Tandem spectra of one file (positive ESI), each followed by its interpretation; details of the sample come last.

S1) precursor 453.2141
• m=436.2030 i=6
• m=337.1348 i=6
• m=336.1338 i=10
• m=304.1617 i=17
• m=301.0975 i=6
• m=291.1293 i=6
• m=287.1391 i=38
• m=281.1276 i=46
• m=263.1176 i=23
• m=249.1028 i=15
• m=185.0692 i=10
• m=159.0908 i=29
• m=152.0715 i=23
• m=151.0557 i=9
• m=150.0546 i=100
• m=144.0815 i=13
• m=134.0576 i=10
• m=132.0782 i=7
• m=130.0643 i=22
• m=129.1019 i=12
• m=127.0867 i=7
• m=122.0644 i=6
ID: C24H29N4O5+; most likely C24H28N4O5 as [M+H]+. No structure assigned. (p = 0.75). Retention time: 4.2 min.
Assigned peaks: 127.0867 = C6H11N2O+; 129.1019 = C6H13N2O+; 132.0782 = C4H10N3O2+; 134.0576 = C3H8N3O3+; 144.0815 = C10H10N+; 152.0715 = C8H10NO2+; 249.1028 = C16H13N2O+; 263.1176 = C17H15N2O+; 287.1391 = C16H19N2O3+; 336.1338 = C19H18N3O3+; 337.1348 = C23H17N2O+

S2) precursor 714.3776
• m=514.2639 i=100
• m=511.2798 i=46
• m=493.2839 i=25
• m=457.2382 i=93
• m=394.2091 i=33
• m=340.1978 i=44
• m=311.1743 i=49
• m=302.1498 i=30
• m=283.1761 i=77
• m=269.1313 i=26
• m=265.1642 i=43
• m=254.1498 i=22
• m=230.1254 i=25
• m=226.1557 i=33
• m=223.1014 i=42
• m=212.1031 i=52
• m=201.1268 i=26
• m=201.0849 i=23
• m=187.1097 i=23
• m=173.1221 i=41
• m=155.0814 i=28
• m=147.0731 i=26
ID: Best ion formula, uncertain: C30H52N9O11+. A better scan would help confirm this. (p = 0.70). Retention time: 2.9 min.
Assigned peaks: 155.0814 = C7H11N2O2+; 187.1097 = C8H15N2O3+; 201.1268 = C12H15N3+•; 212.1031 = C9H14N3O3+; 223.1014 = C15H13NO+•; 226.1557 = C11H20N3O2+; 230.1254 = C8H16N5O3+

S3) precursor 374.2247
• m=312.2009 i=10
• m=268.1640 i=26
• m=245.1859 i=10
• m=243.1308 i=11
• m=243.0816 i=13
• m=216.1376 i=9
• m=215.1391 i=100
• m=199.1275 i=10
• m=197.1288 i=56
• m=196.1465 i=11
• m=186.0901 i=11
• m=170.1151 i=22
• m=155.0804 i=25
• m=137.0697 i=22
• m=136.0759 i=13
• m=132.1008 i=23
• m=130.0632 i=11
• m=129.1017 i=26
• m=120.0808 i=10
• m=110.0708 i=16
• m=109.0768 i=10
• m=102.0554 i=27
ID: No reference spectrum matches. No formula scored well. By mass alone: 109.0768 C6H9N2+, 102.0554 C4H8NO2+. Retention time: 3.5 min.

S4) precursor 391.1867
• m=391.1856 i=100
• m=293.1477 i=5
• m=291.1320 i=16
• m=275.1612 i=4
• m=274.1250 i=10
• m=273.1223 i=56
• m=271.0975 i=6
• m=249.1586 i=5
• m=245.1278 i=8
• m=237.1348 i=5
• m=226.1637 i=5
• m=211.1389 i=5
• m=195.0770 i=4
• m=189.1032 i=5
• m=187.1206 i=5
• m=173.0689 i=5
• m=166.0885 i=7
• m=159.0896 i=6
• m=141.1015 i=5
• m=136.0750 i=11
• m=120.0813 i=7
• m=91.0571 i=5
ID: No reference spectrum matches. No formula scored well. Neutral losses: C6H10O4 to 245.1278. By mass alone: 120.0813 C8H10N+. Retention time: 3.5 min.

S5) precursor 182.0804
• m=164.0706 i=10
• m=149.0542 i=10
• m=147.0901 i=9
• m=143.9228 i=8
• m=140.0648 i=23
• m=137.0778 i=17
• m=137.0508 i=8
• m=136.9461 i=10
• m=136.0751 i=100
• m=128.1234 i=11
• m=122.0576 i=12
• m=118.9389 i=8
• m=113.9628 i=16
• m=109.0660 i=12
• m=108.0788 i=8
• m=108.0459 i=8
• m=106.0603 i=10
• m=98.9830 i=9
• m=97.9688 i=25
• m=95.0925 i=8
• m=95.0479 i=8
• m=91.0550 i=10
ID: Best ion formula, uncertain: C7H13NNaO3+. (p = 0.57). Retention time: 4.3 min.
Assigned peaks: 91.0550 = C7H7+ (loss of H6NNaO3); 95.0479 = C4H8NaO+ (loss of C3H5NO2); 108.0459 = C6H6NO+ (loss of CH7NaO2); 108.0788 = C5H11NNa+ (loss of C2H2O3); 109.0660 = C7H9O+ (loss of H4NNaO2); 122.0576 = C5H9NNaO+ (loss of C2H4O2); 136.0751 = C6H11NNaO+ (loss of CH2O2)

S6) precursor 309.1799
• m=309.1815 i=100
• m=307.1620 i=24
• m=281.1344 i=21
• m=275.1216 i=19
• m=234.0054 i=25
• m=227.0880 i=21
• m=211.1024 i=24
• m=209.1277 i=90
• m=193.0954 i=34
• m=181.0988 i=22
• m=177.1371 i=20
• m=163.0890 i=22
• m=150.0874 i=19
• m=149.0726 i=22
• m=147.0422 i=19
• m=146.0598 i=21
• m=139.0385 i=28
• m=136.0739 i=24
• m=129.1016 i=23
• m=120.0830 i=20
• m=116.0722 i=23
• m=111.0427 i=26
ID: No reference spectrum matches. No formula scored well. Neutral losses: C5H8O4 to 177.1371. By mass alone: 116.0722 C5H10NO2+. Retention time: 3.1 min.

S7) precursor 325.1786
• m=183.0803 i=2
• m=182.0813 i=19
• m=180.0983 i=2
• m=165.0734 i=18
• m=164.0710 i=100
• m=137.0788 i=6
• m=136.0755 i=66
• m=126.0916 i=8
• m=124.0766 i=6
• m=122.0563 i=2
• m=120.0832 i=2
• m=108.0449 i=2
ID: Best ion formula, uncertain: C16H25N2O5+. The call may need more than this one scan. (p = 0.71). Retention time: 3.8 min.
Assigned peaks: 124.0766 = C7H10NO+; 126.0916 = C7H12NO+; 136.0755 = C8H10NO+; 164.0710 = C9H10NO2+; 182.0813 = C9H12NO3+

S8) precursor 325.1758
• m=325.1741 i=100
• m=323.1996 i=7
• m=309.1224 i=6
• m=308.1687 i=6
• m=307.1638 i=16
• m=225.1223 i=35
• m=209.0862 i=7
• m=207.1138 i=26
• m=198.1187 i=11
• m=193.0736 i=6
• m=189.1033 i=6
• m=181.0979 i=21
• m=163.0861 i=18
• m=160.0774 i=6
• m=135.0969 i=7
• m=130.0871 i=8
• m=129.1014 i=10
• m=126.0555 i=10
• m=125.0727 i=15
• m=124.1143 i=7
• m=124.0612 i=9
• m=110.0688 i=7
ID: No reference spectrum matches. No formula scored well. Neutral losses: H2O to 307.1638. By mass alone: 125.0727 C6H9N2O+. Retention time: 3.1 min.

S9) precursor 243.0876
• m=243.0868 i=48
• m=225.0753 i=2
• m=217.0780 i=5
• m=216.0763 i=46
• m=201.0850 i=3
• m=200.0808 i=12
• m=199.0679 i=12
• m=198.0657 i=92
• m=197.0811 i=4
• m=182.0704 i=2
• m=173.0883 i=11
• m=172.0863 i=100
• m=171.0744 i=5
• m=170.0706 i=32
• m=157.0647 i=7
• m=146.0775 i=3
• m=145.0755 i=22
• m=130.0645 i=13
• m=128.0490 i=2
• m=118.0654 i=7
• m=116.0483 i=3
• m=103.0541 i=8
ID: Ion formula C12H11N4O2+; adduct and structure open. A better scan would help confirm this. Retention time: 4.3 min.

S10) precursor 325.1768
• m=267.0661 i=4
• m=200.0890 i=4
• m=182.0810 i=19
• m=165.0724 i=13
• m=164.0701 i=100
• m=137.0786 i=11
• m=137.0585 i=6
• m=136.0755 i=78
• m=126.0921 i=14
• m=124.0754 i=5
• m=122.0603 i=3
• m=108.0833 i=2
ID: Best ion formula, uncertain: C16H25N2O5+. The call may need more than this one scan. Retention time: 3.8 min.

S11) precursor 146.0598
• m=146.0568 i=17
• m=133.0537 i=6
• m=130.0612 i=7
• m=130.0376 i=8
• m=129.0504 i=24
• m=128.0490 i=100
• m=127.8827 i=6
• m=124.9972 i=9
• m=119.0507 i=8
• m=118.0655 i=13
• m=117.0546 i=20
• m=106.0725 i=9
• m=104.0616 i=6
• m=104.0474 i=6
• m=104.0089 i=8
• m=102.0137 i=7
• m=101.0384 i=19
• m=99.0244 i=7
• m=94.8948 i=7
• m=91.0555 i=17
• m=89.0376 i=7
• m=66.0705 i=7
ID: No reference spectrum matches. No formula scored well. Neutral losses: H2O to 128.0490, CO to 118.0655, CH3NO to 101.0384. By mass alone: 118.0655 C8H8N+, 91.0555 C7H7+. Retention time: 3.1 min.

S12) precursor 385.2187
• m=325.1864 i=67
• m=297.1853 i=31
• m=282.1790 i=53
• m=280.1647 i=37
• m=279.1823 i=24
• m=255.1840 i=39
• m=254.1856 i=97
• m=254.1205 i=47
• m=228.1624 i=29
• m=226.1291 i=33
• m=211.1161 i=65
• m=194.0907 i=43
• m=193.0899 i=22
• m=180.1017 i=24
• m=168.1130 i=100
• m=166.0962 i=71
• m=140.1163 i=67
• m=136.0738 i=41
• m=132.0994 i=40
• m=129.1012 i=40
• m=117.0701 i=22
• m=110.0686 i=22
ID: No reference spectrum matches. No formula scored well. By mass alone: 117.0701 C9H9+. Retention time: 3.6 min.

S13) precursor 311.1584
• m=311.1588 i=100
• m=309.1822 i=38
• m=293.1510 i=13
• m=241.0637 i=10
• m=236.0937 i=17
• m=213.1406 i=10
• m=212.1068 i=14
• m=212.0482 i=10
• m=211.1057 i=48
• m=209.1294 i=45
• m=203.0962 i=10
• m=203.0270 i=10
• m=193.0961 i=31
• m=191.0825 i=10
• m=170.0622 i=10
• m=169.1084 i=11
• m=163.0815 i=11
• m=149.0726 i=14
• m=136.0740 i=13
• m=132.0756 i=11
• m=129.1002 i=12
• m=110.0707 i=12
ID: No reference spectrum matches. No formula scored well. Retention time: 2.9 min.

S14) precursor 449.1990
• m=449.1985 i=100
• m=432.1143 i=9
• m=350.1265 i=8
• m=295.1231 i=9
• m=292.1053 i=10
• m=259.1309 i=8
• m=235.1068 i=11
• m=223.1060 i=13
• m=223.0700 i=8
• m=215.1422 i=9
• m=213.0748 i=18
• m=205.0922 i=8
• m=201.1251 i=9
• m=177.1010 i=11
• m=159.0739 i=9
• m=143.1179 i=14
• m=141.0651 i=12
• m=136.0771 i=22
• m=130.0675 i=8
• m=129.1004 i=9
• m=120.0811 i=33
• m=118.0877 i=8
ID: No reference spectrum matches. No formula scored well. By mass alone: 136.0771 C8H10NO+, 120.0811 C8H10N+, 118.0877 C5H12NO2+. Retention time: 3.3 min.

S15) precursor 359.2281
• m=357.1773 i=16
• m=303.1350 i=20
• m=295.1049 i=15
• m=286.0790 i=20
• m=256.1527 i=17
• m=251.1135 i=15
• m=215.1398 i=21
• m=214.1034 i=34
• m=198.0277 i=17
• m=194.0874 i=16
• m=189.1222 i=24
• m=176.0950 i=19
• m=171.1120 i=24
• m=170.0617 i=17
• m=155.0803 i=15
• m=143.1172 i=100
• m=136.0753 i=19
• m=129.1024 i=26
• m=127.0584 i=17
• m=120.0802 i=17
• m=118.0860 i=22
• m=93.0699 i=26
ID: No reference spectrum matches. No formula scored well. By mass alone: 118.0860 C5H12NO2+, 93.0699 C7H9+. Retention time: 3.2 min.

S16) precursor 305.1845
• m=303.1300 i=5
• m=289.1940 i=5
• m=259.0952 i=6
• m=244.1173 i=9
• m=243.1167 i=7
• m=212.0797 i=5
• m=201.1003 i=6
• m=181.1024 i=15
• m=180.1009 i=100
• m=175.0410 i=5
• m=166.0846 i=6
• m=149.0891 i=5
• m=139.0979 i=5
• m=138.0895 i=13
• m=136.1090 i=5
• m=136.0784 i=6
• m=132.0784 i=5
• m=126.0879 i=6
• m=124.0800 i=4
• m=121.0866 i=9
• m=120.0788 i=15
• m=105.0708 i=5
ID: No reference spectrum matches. Tentative formulas, best first: C12H25N4O5+ (score 0.12, explains 66%). By mass alone: 121.0866 C5H13O3+, 105.0708 C8H9+. Retention time: 4.4 min.

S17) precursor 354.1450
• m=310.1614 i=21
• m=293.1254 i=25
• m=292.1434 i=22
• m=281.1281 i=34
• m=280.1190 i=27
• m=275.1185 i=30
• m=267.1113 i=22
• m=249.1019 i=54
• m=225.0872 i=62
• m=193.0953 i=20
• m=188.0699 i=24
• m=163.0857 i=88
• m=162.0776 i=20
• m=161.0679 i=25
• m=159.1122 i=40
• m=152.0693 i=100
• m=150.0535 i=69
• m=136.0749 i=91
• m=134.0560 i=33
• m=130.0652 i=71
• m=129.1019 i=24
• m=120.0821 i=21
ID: C19H20N3O4+; most likely C19H19N3O4 as [M+H]+. No structure assigned. Retention time: 3.2 min.

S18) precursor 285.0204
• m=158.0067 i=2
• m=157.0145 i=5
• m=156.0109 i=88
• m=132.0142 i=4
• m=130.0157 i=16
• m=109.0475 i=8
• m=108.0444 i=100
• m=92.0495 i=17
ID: Likely Sulfachloropyridazine, Nc1ccc(S(=O)(=O)Nc2ccc(Cl)nn2)cc1 (C10H9ClN4O2S, [M+H]+). (p = 0.83). Retention time: 3.6 min.
Assigned peaks: 92.0495 = C6H6N+ (piece *c1ccc(N)cc1); 108.0444 = C6H6NO+; 156.0109 = C4H4N4OS+•
Chance of each structure for C10H9ClN4O2S [M+H]+: 0.83 Sulfachloropyridazine, Nc1ccc(S(=O)(=O)Nc2ccc(Cl)nn2)cc1; 0.05 Sulfaclozine, Nc1ccc(S(=O)(=O)Nc2cncc(Cl)n2)cc1; 0.12 other

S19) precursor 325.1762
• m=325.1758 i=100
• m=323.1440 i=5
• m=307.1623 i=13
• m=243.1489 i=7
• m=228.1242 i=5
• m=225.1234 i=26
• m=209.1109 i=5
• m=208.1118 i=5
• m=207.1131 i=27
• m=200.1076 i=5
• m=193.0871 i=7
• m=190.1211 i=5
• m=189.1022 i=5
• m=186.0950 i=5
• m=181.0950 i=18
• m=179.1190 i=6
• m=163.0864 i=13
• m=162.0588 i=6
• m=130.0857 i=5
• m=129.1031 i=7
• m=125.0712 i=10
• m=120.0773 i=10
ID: Best ion formula, uncertain: C16H25N2O5+. A better scan would help confirm this. (p = 0.71). Retention time: 3.1 min.
Assigned peaks: 125.0712 = C6H9N2O+; 129.1031 = C6H13N2O+; 163.0864 = C9H11N2O+; 179.1190 = C10H15N2O+; 189.1022 = C11H13N2O+; 193.0871 = C11H13O3+; 200.1076 = C13H14NO+; 207.1131 = C11H15N2O2+; 208.1118 = C15H14N+; 225.1234 = C11H17N2O3+; 228.1242 = C11H18NO4+ (loss of C5H7NO); 243.1489 = C15H19N2O+ (loss of CH6O4); 325.1758 = C16H25N2O5+ precursor

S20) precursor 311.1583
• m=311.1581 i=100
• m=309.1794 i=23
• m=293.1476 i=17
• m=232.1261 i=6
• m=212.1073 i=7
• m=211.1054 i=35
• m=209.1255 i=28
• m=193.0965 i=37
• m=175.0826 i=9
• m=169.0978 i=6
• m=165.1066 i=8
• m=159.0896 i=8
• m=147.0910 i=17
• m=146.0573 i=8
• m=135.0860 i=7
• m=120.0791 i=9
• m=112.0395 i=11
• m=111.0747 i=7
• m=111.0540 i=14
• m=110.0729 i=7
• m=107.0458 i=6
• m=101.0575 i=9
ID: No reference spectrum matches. No formula scored well. Neutral losses: H2O to 293.1476. By mass alone: 112.0395 C5H6NO2+. Retention time: 3.0 min.

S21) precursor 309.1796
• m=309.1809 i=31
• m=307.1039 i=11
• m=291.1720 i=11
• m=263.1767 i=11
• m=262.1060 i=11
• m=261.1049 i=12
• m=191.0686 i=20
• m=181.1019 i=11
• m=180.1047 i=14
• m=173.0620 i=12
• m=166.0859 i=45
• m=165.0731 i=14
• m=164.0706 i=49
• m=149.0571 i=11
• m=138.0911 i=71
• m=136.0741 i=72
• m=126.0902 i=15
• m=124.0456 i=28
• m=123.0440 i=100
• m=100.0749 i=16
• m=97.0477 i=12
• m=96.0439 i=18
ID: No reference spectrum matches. No formula scored well. Retention time: 4.2 min.

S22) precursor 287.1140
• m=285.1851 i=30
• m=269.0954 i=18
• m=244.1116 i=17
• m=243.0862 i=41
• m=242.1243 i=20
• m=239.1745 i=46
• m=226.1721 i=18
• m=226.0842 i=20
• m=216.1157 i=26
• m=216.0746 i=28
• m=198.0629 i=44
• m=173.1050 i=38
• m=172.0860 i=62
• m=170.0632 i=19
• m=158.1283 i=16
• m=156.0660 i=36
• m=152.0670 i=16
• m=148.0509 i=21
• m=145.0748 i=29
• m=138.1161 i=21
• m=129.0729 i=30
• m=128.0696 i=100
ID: Best ion formula, uncertain: C14H15N4O3+. A better scan would help confirm this. Retention time: 3.6 min.

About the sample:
Organism: Homo sapiens
Instrument: maXis
Study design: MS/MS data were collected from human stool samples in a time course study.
Material: stool
Method: maXis instrument, MS/MS
Dataset: Human Stool Study from Human Stool
Tags: Human, Time Course, Stool
